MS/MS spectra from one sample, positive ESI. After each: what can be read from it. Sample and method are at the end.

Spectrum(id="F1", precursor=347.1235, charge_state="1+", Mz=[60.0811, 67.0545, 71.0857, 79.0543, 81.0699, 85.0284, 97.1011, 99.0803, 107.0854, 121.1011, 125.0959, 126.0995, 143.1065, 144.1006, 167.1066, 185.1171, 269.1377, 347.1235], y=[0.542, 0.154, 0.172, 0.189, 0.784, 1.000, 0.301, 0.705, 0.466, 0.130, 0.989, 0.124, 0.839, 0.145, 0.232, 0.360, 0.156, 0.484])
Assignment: Ion formula probably C17H19N2O6+. The call may need more than this one scan. Retention 2.5 min.

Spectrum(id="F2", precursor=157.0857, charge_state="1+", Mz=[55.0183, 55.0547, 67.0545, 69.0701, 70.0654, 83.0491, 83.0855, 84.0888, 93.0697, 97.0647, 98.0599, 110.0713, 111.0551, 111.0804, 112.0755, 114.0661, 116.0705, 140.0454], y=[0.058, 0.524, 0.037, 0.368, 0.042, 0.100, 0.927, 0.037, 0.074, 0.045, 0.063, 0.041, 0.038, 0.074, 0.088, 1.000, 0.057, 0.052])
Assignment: Losses from the precursor: C2H2O3 to 83.0855. Ion formula C8H13O3+; adduct and structure open. Retention 2.6 min.

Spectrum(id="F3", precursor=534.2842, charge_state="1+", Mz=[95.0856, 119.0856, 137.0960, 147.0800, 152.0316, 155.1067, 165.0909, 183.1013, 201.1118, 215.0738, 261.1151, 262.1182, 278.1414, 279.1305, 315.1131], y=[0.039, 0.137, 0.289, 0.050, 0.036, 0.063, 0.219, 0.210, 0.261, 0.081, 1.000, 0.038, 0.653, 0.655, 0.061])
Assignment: By mass alone: 155.1067 C9H15O2+, 137.0960 C9H13O+, 119.0856 C9H11+. No formula scored well. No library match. Retention 2.7 min.

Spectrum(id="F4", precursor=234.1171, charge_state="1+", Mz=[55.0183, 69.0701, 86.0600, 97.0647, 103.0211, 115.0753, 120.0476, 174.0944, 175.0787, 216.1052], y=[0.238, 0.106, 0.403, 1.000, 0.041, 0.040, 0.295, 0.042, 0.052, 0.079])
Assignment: By mass alone: 97.0647 C6H9O+, 86.0600 C4H8NO+, 69.0701 C5H9+, 55.0183 C3H3O+. No formula scored well. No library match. Retention 2.8 min.

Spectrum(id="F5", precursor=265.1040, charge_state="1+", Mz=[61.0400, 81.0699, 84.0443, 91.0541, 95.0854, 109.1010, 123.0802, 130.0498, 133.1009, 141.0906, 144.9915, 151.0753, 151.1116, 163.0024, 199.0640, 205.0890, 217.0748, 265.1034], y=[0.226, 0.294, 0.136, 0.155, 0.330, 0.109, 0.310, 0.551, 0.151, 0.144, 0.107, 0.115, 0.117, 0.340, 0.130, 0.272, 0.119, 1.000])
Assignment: By mass alone: 130.0498 C5H8NO3+, 123.0802 C8H11O+, 95.0854 C7H11+, 91.0541 C7H7+, 81.0699 C6H9+. Often a marker: 91.0541 (benzyl or tropylium); isomers are possible. No formula scored well. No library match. Retention 2.8 min.

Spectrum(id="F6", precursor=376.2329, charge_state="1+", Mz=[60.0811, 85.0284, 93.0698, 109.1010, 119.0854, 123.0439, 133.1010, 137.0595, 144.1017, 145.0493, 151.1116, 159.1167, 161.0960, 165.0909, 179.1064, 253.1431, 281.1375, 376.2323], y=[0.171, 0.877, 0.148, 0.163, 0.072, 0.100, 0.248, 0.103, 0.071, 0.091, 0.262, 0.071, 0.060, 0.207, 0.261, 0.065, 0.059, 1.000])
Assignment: A weak lead: CAR 11:1;O3, C18H33NO7, [M+H]+. Retention 2.8 min.

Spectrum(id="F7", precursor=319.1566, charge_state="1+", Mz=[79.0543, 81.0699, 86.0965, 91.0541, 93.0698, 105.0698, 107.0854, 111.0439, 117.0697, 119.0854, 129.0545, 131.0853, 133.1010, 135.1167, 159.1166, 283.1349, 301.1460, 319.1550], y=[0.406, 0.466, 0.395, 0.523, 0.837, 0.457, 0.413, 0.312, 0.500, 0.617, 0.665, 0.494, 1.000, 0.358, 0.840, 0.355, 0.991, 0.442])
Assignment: Losses from the precursor: H2O to 301.1460, 2 H2O to 283.1349. By mass alone: 159.1166 C12H15+, 133.1010 C10H13+, 129.0545 C6H9O3+, 119.0854 C9H11+, 93.0698 C7H9+. No formula scored well. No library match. Retention 2.8 min.

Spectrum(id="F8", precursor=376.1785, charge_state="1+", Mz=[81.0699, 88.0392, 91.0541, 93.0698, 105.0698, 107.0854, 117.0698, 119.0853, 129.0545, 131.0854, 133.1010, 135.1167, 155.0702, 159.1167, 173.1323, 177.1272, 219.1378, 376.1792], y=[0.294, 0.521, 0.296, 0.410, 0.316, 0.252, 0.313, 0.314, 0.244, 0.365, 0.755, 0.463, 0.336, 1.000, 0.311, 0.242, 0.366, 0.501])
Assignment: Ion formula probably C17H30NO6S+. Retention 2.9 min.

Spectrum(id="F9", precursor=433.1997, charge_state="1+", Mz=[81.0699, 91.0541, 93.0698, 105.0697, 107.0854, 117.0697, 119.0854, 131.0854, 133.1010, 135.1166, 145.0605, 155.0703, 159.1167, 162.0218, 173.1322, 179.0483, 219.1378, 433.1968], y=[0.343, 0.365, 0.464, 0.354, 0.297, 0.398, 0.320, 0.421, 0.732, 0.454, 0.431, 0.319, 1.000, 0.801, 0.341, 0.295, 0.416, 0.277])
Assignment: By mass alone: 159.1167 C12H15+, 145.0605 C5H9N2O3+, 135.1166 C10H15+, 133.1010 C10H13+, 93.0698 C7H9+. Formula candidates: C19H33N2O7S+ (100% of fragment height). Top candidate: [M+H]+ of C19H32N2O7S. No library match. Retention 2.9 min.

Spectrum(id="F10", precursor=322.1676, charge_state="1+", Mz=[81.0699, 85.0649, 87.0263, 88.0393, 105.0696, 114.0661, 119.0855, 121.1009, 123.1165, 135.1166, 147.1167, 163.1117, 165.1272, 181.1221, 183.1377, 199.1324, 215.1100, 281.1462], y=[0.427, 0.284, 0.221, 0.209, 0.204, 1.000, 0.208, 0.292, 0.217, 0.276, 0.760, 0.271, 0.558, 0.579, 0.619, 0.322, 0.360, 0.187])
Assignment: Ion C14H28NO5S+, likely [M+H]+ of C14H27NO5S; structure open. Class: Carboxylic acids and derivatives. Retention 2.9 min.

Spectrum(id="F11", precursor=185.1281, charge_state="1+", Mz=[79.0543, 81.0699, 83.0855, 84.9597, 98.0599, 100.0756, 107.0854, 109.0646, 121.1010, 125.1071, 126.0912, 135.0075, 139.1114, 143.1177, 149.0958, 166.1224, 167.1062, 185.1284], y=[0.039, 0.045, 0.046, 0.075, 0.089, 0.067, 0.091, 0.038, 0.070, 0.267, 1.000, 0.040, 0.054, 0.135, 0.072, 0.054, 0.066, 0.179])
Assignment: Losses from the precursor: C2H2O to 143.1177, C2H4O2 to 125.1071. [M+H]+ of C9H16N2O2; a weak lead is N-[3-(2-oxopyrrolidin-1-yl)propyl]acetamide, CC(=O)NCCCN1CCCC1=O or something close to it. Retention 2.9 min.
Possible structures for C9H16N2O2 [M+H]+ (probability): N-[3-(2-oxopyrrolidin-1-yl)propyl]acetamide, CC(=O)NCCCN1CCCC1=O, p=0.29; other, p=0.71

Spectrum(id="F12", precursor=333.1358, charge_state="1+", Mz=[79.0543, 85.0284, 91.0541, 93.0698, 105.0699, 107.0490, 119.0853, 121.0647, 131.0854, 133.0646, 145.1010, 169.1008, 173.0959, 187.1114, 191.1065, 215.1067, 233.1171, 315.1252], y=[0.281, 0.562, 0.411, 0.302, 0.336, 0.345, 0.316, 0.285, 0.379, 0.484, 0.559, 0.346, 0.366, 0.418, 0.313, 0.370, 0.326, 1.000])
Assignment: Losses from the precursor: H2O to 315.1252. By mass alone: 169.1008 C13H13+, 145.1010 C11H13+, 131.0854 C10H11+, 91.0541 C7H7+, 85.0284 C4H5O2+. Often a marker: 91.0541 (benzyl or tropylium); isomers are possible. Formula candidates: C18H22ClN2O2+ (100% of fragment height); C15H25O6S+ (100% of fragment height); C17H22N2O3P+ (100% of fragment height). Top candidate: [M+H]+ of C18H21ClN2O2. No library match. Retention 2.9 min.

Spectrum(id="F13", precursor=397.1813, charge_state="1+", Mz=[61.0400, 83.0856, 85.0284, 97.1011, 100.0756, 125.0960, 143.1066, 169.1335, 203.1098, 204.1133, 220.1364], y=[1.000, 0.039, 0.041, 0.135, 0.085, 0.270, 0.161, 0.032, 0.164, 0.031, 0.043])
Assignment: By mass alone: 143.1066 C8H15O2+, 125.0960 C8H13O+, 100.0756 C5H10NO+, 97.1011 C7H13+. Formula candidates: C16H33N2O5S2+ (86% of fragment height). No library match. Retention 2.9 min.

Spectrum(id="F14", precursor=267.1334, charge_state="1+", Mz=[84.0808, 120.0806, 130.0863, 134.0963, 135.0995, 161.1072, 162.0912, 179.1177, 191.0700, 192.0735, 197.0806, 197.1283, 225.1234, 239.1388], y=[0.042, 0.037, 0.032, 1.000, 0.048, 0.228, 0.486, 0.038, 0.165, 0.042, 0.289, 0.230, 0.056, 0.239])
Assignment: Losses from the precursor: CO to 239.1388. Ion C13H19N2O4+, likely [M+H]+ of C13H18N2O4; structure open. Class: Carboxylic acids and derivatives. Retention 3.0 min.
Possible structures for C13H18N2O4 [M+H]+ (probability): CC(=O)NC(CCCCn1cccc1C=O)C(=O)O (in silico), p=0.13; other, p=0.87

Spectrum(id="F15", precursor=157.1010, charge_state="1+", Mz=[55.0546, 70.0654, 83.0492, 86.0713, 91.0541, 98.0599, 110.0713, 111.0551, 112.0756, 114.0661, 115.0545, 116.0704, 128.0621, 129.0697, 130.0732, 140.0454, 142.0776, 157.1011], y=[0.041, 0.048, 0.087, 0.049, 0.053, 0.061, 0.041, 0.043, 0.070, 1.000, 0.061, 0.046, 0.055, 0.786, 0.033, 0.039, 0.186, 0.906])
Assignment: Losses from the precursor: C2H4 to 129.0697. Ion formula C12H13+; adduct and structure open. May be an in-source fragment. Retention 3.1 min.

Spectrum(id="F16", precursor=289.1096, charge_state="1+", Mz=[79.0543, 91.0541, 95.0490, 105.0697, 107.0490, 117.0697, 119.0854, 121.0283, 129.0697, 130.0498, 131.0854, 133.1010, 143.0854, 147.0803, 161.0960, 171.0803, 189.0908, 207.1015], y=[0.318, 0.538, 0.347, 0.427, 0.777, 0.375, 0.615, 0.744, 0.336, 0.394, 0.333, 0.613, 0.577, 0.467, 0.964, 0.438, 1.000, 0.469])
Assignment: Formula candidates: C16H18ClN2O+ (87% of fragment height). Top candidate: [M+H]+ of C16H17ClN2O. If C16H18ClN2O+: main product ions: 161.0960 C11H13O+, 133.1010 C10H13+, 119.0854 C9H11+, 107.0490 C7H7O+. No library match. Retention 3.1 min.

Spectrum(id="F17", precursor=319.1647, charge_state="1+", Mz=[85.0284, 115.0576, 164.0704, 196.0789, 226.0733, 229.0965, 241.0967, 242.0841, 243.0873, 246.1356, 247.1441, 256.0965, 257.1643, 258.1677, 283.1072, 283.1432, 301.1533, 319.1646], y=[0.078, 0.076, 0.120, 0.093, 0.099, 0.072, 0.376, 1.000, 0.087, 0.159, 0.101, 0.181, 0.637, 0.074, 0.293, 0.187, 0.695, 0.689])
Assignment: Losses from the precursor: H2O to 301.1533, 2 H2O to 283.1432. Ion formula probably C17H23N2O4+. Retention 3.1 min.

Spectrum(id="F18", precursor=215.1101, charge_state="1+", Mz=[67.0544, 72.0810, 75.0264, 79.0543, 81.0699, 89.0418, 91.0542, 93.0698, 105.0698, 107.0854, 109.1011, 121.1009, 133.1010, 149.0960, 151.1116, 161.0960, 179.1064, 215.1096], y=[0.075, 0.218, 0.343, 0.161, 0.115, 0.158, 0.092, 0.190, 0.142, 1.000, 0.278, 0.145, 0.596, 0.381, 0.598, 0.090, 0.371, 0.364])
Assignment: By mass alone: 151.1116 C10H15O+, 109.1011 C8H13+, 107.0854 C8H11+, 93.0698 C7H9+, 79.0543 C6H7+. No formula scored well. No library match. Retention 3.1 min.

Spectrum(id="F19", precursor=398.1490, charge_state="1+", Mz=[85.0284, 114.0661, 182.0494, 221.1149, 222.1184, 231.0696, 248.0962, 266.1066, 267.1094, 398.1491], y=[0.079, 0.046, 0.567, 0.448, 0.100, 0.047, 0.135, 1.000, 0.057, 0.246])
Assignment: Losses from the precursor: C5H8O4 to 266.1066. Ion C16H24N5O5S+, likely [M+H]+ of C16H23N5O5S; structure open. Retention 3.2 min.
Possible structures for C16H23N5O5S [M+H]+ (probability): 2-Methylthioribosyl-trans-zeatin, CSc1nc(NCC=C(C)CO)c2ncn(C3OC(CO)C(O)C3O)c2n1, p=0.49; CSc1nc(NC(O)C=C(C)C)c2ncn(C3OC(CO)C(O)C3O)c2n1, p=0.03; other, p=0.48

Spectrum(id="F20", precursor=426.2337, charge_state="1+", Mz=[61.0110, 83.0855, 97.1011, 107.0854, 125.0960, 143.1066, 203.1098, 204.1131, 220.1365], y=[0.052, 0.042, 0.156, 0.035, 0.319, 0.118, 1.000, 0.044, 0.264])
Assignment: By mass alone: 143.1066 C8H15O2+, 125.0960 C8H13O+, 97.1011 C7H13+. Formula candidates: C19H40NO5S2+ (93% of fragment height). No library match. Retention 3.3 min.

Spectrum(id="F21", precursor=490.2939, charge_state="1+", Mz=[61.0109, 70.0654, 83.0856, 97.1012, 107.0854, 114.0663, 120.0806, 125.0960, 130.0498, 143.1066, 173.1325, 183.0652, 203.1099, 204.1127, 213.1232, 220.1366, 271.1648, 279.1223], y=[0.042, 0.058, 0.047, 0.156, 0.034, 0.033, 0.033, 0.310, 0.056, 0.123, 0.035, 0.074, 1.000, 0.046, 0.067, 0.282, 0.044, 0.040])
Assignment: By mass alone: 143.1066 C8H15O2+, 130.0498 C5H8NO3+, 125.0960 C8H13O+, 97.1012 C7H13+, 70.0654 C4H8N+. Formula candidates: C23H44N3O6S+ (97% of fragment height). Top candidate: [M+H]+ of C23H43N3O6S. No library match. Retention 3.3 min.

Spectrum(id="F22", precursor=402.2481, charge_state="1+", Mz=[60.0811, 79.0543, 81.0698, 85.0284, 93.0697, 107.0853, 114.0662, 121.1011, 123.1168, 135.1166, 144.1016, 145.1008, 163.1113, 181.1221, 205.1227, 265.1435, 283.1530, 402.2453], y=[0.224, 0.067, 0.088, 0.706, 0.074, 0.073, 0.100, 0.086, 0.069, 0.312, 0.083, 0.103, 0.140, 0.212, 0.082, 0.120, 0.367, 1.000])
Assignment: By mass alone: 145.1008 C11H13+, 135.1166 C10H15+, 85.0284 C4H5O2+, 60.0811 C3H10N+. Often a marker: 85.0284 (the acylcarnitine marker); isomers are possible. Formula candidates: C20H36NO7+ (91% of fragment height). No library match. Retention 3.3 min.

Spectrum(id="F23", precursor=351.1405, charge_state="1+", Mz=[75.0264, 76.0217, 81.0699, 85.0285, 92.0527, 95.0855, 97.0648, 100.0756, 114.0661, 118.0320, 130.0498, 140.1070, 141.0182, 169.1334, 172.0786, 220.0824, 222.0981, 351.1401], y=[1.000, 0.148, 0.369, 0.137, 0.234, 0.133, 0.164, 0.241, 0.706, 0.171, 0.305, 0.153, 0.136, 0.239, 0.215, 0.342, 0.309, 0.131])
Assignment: Ion formula probably C16H24NaO7+. Another ion of the same compound would help confirm this. Much of the strong signal is not assigned to this ion. Retention 3.3 min.

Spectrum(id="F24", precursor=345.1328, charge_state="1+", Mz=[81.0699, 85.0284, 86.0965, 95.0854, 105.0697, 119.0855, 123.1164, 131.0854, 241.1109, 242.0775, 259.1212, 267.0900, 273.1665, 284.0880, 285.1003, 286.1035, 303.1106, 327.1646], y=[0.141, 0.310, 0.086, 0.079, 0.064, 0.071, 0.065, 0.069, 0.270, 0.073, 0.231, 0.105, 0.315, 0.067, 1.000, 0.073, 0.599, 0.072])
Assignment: By mass alone: 119.0855 C9H11+, 95.0854 C7H11+, 86.0965 C5H12N+, 85.0284 C4H5O2+, 81.0699 C6H9+. No formula scored well. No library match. Retention 3.4 min.

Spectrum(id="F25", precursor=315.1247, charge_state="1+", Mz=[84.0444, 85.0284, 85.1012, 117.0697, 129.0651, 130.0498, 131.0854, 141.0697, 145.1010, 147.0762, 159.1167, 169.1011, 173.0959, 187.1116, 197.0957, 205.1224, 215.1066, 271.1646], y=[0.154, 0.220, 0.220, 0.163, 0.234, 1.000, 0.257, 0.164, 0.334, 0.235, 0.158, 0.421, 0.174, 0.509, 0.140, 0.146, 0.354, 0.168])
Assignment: By mass alone: 169.1011 C13H13+, 145.1010 C11H13+, 131.0854 C10H11+, 85.1012 C6H13+, 85.0284 C4H5O2+. No formula scored well. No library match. Retention 3.4 min.

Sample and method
Source: Homo sapiens
Mass spectrometer: Q Exactive
Clinical group: type 1 diabetes, overweight
Material: urine
Method: C18 RP-UHPLC, positive mode, Q Exactive
Study: IIN - Seed Urine Data
MassIVE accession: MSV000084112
